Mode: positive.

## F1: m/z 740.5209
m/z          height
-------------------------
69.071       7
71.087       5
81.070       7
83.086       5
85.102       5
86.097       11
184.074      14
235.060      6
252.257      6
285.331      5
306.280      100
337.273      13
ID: Tentatively LNAPE 18:2/N-18:2, CCCCCC=CCC=CCCCCCCCC(=O)NCCOP(=O)(O)OCC(O)COC(=O)CCCCCCCC=CCC=CCCCCC or a related isomer (C41H74NO8P, [M+H]+). Class: Glycerophospholipids. (p = 0.55). tR 805 s.
Peaks: 69.071 C5H9+; 71.087 C5H11+; 81.070 C6H9+; 83.086 C6H11+; 85.102 C6H13+; 86.097 C5H12N+; 184.074 C5H15NO4P+; 235.060 C12H11O5+; 306.280 C20H36NO+
Possible structures for C41H74NO8P [M+H]+ (probability): LNAPE 18:2/N-18:2, CCCCCC=CCC=CCCCCCCCC(=O)NCCOP(=O)(O)OCC(O)COC(=O)CCCCCCCC=CCC=CCCCCC 0.55; not listed 0.45

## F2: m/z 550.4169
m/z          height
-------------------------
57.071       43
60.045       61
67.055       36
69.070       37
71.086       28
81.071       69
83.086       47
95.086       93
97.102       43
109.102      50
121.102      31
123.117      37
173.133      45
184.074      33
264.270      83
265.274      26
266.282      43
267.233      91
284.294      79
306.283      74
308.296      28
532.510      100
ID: Small ions: 173.133 C13H17+, 123.117 C9H15+, 121.102 C9H13+, 109.102 C8H13+, 97.102 C7H13+, 95.086 C7H11+, 83.086 C6H11+, 81.071 C6H9+, 71.086 C5H11+, 69.070 C5H9+, 67.055 C5H7+, 60.045 C2H6NO+, 57.071 C4H9+. tR 805 s.

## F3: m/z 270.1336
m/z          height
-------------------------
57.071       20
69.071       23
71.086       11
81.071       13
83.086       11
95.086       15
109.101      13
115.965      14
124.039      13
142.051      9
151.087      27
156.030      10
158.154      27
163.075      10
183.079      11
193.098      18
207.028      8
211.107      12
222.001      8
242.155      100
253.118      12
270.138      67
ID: Ion formula probably C13H20NO5+. Another ion of the same compound would help confirm this. tR 805 s.

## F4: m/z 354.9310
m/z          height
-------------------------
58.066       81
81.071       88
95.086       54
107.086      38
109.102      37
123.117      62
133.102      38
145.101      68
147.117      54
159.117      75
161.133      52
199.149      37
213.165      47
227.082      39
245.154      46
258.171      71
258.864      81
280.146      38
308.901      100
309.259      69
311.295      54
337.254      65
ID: Small ions: 147.117 C11H15+, 145.101 C11H13+, 133.102 C10H13+, 123.117 C9H15+, 109.102 C8H13+, 107.086 C8H11+, 95.086 C7H11+, 81.071 C6H9+, 58.066 C3H8N+. tR 805 s.

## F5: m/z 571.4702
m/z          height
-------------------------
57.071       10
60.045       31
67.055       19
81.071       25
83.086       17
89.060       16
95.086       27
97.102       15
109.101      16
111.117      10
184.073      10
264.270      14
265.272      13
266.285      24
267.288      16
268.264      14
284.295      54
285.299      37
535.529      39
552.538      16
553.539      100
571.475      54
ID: Small ions: 111.117 C8H15+, 109.101 C8H13+, 97.102 C7H13+, 95.086 C7H11+, 89.060 C4H9O2+, 83.086 C6H11+, 81.071 C6H9+, 67.055 C5H7+, 60.045 C2H6NO+, 57.071 C4H9+. tR 806 s.

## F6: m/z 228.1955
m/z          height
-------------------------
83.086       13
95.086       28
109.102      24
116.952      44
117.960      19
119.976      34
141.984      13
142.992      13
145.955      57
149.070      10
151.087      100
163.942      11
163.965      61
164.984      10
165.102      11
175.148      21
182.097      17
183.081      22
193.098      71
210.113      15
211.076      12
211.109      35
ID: Ion formula probably C13H26NO2+. Some main peaks are unassigned, so the spectrum may be mixed. tR 806 s.

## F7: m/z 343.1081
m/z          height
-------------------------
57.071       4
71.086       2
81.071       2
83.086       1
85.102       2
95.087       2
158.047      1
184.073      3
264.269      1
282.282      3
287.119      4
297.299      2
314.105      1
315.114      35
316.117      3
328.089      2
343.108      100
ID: Precursor loses CO to 315.114. Small ions: 95.087 C7H11+, 71.086 C5H11+, 57.071 C4H9+. Candidate ion formulas, none certain: C21H15N2O3+ (score 0.24, explains 63%). tR 806 s.

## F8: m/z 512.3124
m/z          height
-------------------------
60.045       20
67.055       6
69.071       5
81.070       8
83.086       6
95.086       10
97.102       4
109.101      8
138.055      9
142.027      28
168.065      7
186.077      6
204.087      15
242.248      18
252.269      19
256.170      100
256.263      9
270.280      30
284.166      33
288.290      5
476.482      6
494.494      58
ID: Small ions: 109.101 C8H13+, 95.086 C7H11+, 83.086 C6H11+, 81.070 C6H9+, 67.055 C5H7+, 60.045 C2H6NO+. tR 806 s.

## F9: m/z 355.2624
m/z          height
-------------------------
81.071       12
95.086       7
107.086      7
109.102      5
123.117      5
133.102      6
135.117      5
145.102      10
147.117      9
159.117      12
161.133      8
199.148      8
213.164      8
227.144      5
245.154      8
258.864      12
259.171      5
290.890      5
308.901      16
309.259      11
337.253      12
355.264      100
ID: C24H35O2+; most likely C24H38O4 as [M+H-2H2O]+. No structure assigned. (p = 0.78). tR 806 s.
Peaks: 81.071 C6H9+; 95.086 C7H11+; 107.086 C8H11+; 109.102 C8H13+; 123.117 C9H15+; 133.102 C10H13+; 135.117 C10H15+; 145.102 C11H13+; 147.117 C11H15+; 159.117 C12H15+; 161.133 C12H17+; 199.148 C15H19+; 213.164 C16H21+; 227.144 C16H19O+; 245.154 C16H21O2+; 259.171 C17H23O2+ (C7H12 lost); 309.259 C23H33+ (CH2O2 lost); 337.253 C24H33O+ (H2O lost); 355.264 C24H35O2+ (precursor)

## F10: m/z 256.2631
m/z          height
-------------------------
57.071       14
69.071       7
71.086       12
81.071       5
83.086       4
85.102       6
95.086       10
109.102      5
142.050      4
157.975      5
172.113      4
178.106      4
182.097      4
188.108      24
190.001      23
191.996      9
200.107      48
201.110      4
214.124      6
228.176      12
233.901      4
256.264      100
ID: Ion formula C16H34NO+; adduct and structure open. Another ion of the same compound would help confirm this. tR 806 s.

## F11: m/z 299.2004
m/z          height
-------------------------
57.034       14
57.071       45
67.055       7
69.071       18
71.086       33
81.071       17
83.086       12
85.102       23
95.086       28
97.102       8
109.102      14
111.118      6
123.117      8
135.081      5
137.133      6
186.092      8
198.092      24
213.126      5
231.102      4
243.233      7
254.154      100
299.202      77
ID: Ion formula probably C20H27O2+. (p = 0.82). tR 806 s.
Peaks: 57.034 C3H5O+; 57.071 C4H9+; 67.055 C5H7+; 69.071 C5H9+; 71.086 C5H11+; 81.071 C6H9+; 83.086 C6H11+; 85.102 C6H13+; 95.086 C7H11+; 97.102 C7H13+; 109.102 C8H13+; 111.118 C8H15+; 123.117 C9H15+; 135.081 C9H11O+; 137.133 C10H17+; 299.202 C20H27O2+ (precursor)

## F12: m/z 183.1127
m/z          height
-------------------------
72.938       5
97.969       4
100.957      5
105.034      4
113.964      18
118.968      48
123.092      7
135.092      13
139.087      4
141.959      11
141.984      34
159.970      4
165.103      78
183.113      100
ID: Ion formula probably C9H15N2O2+. tR 807 s.

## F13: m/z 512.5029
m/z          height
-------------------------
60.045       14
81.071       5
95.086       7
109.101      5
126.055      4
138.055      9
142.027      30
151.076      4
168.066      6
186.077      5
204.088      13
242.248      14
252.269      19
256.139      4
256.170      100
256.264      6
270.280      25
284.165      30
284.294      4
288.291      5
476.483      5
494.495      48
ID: Ion formula C32H66NO3+; adduct and structure open. tR 807 s.

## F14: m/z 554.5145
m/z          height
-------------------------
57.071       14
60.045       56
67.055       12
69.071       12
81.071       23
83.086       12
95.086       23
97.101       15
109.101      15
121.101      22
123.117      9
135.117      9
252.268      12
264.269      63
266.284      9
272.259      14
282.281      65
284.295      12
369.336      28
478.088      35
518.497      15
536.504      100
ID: Ion formula C34H68NO4+; adduct and structure open. (p = 1.00). tR 807 s.
Peaks: 57.071 C4H9+; 60.045 C2H6NO+; 67.055 C5H7+; 69.071 C5H9+; 81.071 C6H9+; 83.086 C6H11+; 95.086 C7H11+; 97.101 C7H13+; 109.101 C8H13+; 121.101 C9H13+; 123.117 C9H15+; 135.117 C10H15+; 264.269 C18H34N+; 272.259 C16H34NO2+; 282.281 C18H36NO+; 284.295 C18H38NO+; 518.497 C34H64NO2+ (2 H2O lost)

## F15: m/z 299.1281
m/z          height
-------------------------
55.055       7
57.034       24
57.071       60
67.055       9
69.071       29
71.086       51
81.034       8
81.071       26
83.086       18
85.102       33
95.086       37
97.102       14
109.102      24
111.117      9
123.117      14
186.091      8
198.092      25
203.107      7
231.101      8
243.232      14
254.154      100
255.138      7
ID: Ion formula probably C18H19O4+. (p = 0.72). tR 807 s.
Peaks: 55.055 C4H7+; 57.034 C3H5O+; 57.071 C4H9+; 67.055 C5H7+; 69.071 C5H9+; 71.086 C5H11+; 81.034 C5H5O+; 81.071 C6H9+; 83.086 C6H11+; 85.102 C6H13+; 95.086 C7H11+; 97.102 C7H13+; 109.102 C8H13+; 203.107 C13H15O2+ (C5H4O2 lost)

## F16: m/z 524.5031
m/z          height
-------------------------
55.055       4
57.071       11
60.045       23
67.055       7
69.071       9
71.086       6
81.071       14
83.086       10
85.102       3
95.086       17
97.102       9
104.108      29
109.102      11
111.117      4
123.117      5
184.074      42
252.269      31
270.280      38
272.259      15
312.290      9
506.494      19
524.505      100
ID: Precursor loses H2O to 506.494. Small ions: 123.117 C9H15+, 111.117 C8H15+, 109.102 C8H13+, 104.108 C5H14NO+, 97.102 C7H13+, 95.086 C7H11+, 85.102 C6H13+, 83.086 C6H11+, 81.071 C6H9+, 71.086 C5H11+, 69.071 C5H9+, 67.055 C5H7+, 60.045 C2H6NO+, 55.055 C4H7+. tR 807 s.

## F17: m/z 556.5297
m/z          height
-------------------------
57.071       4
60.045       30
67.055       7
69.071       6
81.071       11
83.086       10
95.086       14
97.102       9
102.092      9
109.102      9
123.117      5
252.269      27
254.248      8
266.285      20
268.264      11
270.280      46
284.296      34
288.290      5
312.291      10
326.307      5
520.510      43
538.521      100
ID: Probably Cer 34:0;O3, C34H69NO4, as [M+H]+. (p = 0.87). tR 808 s.
Peaks: 57.071 C4H9+; 60.045 C2H6NO+; 67.055 C5H7+; 69.071 C5H9+; 81.071 C6H9+; 83.086 C6H11+; 95.086 C7H11+; 97.102 C7H13+; 102.092 C5H12NO+; 109.102 C8H13+; 123.117 C9H15+; 252.269 C17H34N+; 254.248 C16H32NO+; 266.285 C18H36N+; 268.264 C17H34NO+; 270.280 C17H36NO+; 284.296 C18H38NO+; 288.290 C17H38NO2+; 312.291 C19H38NO2+; 326.307 C20H40NO2+; 520.510 C34H66NO2+ (2 H2O lost); 538.521 C34H68NO3+ (H2O lost)

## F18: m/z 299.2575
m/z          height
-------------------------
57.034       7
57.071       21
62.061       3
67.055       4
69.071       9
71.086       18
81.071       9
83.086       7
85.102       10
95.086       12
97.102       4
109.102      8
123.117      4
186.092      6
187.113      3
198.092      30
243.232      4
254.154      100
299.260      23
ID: Small ions: 109.102 C8H13+, 95.086 C7H11+, 85.102 C6H13+, 83.086 C6H11+, 81.071 C6H9+, 71.086 C5H11+, 69.071 C5H9+, 57.071 C4H9+, 57.034 C3H5O+. tR 808 s.

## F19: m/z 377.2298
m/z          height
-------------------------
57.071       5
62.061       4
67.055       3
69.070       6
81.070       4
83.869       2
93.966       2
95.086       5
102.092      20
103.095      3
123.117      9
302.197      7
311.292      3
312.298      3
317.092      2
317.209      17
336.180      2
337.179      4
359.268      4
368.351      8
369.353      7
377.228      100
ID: Small ions: 102.092 C5H12NO+, 95.086 C7H11+, 81.070 C6H9+, 69.070 C5H9+, 67.055 C5H7+, 62.061 C2H8NO+, 57.071 C4H9+. tR 808 s.

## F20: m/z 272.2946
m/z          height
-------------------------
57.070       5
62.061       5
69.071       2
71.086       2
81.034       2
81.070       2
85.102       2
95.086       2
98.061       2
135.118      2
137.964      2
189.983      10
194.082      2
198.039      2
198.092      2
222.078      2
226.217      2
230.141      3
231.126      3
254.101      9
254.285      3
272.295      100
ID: Ion formula probably C17H38NO+. tR 808 s.

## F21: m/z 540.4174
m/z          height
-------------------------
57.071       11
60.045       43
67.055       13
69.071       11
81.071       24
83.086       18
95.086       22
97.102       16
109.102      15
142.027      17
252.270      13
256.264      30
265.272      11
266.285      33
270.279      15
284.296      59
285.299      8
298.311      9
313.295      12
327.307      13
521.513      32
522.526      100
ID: Ion formula probably C31H59NO4P+. (p = 0.53). tR 808 s.
Peaks: 57.071 C4H9+; 60.045 C2H6NO+; 67.055 C5H7+; 69.071 C5H9+; 81.071 C6H9+; 83.086 C6H11+; 95.086 C7H11+; 97.102 C7H13+; 109.102 C8H13+; 142.027 C2H9NO4P+; 252.270 C17H34N+; 256.264 C16H34NO+; 266.285 C18H36N+; 284.296 C18H38NO+; 298.311 C19H40NO+
Possible structures for C31H58NO4P [M+H]+ (probability): CCC(CCC(C)C1CCC2C3CCC4CC(OP(=O)(O)OCCN)CCC4(C)C3CCC12C)C(C)C 0.14; not listed 0.86

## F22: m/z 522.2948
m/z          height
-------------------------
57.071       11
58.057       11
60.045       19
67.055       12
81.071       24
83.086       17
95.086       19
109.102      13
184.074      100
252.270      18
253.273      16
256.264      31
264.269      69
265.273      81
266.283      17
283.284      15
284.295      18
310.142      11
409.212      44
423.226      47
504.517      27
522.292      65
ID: Small ions: 109.102 C8H13+, 95.086 C7H11+, 83.086 C6H11+, 81.071 C6H9+, 67.055 C5H7+, 60.045 C2H6NO+, 57.071 C4H9+. tR 808 s.

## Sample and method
Source given for the study: cereal vinegar sediment (food)
Mass spectrometer: Q Exactive HF-X
Method: positive mode, HSS T3, Q Exactive HF-X
Extract: 80% methanol
Material: cereal vinegar sediment
Title: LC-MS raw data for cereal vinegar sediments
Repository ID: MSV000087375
